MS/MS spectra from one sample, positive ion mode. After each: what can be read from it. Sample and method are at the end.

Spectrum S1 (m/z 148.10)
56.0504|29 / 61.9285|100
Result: Reads as inorganic or metal-containing ion. A better scan would help confirm this. Estimated probability 0.78. RT 9.0 min.

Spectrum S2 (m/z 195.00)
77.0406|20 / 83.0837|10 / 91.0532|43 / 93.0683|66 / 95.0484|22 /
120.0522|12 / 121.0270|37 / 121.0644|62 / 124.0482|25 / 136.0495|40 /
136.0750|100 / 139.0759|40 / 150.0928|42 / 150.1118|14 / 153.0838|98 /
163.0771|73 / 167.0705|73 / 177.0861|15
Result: No confident formula. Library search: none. RT 9.0 min.

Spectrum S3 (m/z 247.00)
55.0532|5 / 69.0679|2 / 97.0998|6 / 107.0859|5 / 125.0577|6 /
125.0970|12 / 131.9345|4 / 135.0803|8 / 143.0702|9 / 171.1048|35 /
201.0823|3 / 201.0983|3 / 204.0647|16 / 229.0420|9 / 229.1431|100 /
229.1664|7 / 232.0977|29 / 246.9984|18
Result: No confident formula. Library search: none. RT 9.0 min.

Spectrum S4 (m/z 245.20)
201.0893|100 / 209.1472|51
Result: Reads as inorganic or metal-containing ion. A better scan would help confirm this. Estimated probability 0.78. RT 9.0 min.

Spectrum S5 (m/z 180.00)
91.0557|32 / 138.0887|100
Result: Reads as inorganic or metal-containing ion. A better scan would help confirm this. Estimated probability 0.78. RT 9.1 min.

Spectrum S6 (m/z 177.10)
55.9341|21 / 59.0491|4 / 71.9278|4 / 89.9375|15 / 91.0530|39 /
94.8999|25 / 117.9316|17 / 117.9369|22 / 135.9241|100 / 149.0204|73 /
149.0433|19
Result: Reads as inorganic or metal-containing ion. A better scan would help confirm this. Estimated probability 0.78. RT 9.0 min.

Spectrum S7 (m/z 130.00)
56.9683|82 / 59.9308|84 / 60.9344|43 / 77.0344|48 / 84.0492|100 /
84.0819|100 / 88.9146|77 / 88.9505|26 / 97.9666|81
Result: Reads as inorganic or metal-containing ion. A better scan would help confirm this. Estimated probability 0.78. RT 9.0 min.

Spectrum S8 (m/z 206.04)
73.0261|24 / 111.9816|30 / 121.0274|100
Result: Reads as inorganic or metal-containing ion. A better scan would help confirm this. Estimated probability 0.78. RT 9.0 min.

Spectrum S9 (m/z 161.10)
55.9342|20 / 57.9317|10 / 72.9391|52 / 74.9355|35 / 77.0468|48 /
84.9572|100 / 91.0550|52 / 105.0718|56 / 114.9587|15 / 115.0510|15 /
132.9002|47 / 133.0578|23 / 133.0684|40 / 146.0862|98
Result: Reads as inorganic or metal-containing ion. A better scan would help confirm this. Estimated probability 0.78. RT 9.0 min.

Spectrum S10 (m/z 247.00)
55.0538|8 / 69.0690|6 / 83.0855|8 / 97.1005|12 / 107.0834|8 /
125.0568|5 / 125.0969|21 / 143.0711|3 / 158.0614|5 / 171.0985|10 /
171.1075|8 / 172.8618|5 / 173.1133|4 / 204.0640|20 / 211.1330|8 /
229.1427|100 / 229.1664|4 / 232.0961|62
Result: By mass alone: 55.0538 C4H7+. No confident formula. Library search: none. RT 9.1 min.

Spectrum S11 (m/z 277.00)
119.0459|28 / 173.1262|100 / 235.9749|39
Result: Reads as inorganic or metal-containing ion. A better scan would help confirm this. Estimated probability 0.78. RT 9.0 min.

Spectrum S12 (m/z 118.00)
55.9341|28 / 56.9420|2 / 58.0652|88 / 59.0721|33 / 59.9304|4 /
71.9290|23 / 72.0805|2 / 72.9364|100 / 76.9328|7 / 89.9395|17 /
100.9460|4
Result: Reads as inorganic or metal-containing ion. Estimated probability 0.80. RT 9.0 min.

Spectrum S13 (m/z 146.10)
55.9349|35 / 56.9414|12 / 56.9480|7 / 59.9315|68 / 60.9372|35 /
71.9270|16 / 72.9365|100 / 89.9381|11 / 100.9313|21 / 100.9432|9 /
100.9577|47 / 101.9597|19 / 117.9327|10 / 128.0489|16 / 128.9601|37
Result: Reads as inorganic or metal-containing ion. Estimated probability 0.80. RT 9.0 min.

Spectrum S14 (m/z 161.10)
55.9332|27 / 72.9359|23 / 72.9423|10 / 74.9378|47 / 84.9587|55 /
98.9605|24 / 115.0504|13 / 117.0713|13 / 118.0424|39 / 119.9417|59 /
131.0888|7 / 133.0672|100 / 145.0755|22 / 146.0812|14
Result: Reads as inorganic or metal-containing ion. Estimated probability 0.80. RT 9.0 min.

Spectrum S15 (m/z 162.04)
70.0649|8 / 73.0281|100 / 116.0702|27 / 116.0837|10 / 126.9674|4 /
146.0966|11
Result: By mass alone: 73.0281 C3H5O2+. No confident formula. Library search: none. RT 9.0 min.

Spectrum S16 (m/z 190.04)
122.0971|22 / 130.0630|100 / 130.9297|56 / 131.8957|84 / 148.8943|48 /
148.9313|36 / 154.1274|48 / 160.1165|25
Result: Reads as inorganic or metal-containing ion. A better scan would help confirm this. Estimated probability 0.78. RT 9.0 min.

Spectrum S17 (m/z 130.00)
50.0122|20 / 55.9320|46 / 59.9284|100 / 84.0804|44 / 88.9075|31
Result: Reads as inorganic or metal-containing ion. A better scan would help confirm this. Estimated probability 0.78. RT 9.1 min.

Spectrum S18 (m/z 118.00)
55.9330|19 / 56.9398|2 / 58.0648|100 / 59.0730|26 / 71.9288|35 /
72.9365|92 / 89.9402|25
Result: Reads as inorganic or metal-containing ion. Estimated probability 0.80. RT 9.0 min.

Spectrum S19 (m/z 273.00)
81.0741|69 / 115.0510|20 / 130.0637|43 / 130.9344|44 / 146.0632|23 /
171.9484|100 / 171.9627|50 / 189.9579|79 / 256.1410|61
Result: Reads as inorganic or metal-containing ion. A better scan would help confirm this. Estimated probability 0.78. RT 9.0 min.

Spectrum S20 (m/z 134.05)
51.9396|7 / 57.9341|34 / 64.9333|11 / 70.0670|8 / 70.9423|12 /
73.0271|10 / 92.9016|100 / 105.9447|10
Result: Reads as inorganic or metal-containing ion. A better scan would help confirm this. Estimated probability 0.78. RT 9.0 min.

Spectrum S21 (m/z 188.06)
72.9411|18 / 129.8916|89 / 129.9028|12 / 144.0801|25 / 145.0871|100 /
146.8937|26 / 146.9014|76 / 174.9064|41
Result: Reads as inorganic or metal-containing ion. A better scan would help confirm this. Estimated probability 0.78. RT 9.0 min.

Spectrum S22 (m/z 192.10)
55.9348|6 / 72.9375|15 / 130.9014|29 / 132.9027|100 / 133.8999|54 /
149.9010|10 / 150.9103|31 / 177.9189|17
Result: Reads as inorganic or metal-containing ion. Estimated probability 0.80. RT 9.0 min.

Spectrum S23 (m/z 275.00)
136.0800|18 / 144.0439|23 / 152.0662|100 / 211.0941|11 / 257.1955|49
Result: Reads as inorganic or metal-containing ion. A better scan would help confirm this. Estimated probability 0.78. The spectrum may be mixed. RT 9.0 min.

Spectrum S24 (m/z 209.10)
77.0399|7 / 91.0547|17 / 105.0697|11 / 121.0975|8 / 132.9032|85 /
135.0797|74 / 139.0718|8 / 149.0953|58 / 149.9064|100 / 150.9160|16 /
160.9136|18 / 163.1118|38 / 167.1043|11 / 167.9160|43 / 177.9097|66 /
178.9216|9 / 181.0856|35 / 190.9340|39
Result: Reads as inorganic or metal-containing ion. A better scan would help confirm this. Estimated probability 0.78. RT 9.1 min.

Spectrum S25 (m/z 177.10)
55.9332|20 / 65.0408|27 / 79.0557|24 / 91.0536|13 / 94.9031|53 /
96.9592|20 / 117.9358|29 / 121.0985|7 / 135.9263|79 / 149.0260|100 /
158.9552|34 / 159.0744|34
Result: Reads as inorganic or metal-containing ion. A better scan would help confirm this. Estimated probability 0.78. RT 9.0 min.

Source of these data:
Sample origin: Mus musculus
Acquired on: ABI Sciex 5600 TripleTOF
This injection: treatment: none (chow diet); genotype: Ahr knockout (Ahr-/-); material: serum; chromatography: Reversed phase; ACQUITY UPLC BEH C18 (100 x 2.1mm,1.7um)
Project: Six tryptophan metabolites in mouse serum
